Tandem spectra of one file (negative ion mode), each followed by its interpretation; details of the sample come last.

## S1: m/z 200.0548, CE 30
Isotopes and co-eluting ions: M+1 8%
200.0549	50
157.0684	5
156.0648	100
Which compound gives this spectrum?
Best ion formula, uncertain: C8H10NO5-. RT 487 s.
Peak assignments: 156.0648 = C7H10NO3- loss of CO2; 200.0549 = C8H10NO5- (precursor)

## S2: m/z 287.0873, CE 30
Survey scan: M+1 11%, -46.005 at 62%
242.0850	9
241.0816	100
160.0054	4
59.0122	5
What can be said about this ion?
The ion is C11H15N2O7-. This scan alone may not settle the call. RT 488 s.
Peak assignments: 241.0816 = C10H13N2O5- loss of CH2O2

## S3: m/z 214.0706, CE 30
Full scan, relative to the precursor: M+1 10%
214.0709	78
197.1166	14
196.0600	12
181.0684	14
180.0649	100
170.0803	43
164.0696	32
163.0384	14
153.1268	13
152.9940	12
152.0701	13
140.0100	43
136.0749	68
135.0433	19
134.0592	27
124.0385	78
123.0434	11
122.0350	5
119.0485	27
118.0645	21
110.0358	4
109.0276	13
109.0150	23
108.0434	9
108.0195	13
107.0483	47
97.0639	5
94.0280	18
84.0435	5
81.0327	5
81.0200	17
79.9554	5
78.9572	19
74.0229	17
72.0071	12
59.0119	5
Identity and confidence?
Best ion formula, uncertain: C9H12NO5-. May be an in-source fragment. RT 489 s.

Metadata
Sample origin: Homo sapiens
Genotype: wild type (negative control shRNA)
Material: colorectal cancer cells
Method: negative mode, HSS T3 reversed phase
Strain: RKO
Time: 72 h pyruvate deprivation
Treatment: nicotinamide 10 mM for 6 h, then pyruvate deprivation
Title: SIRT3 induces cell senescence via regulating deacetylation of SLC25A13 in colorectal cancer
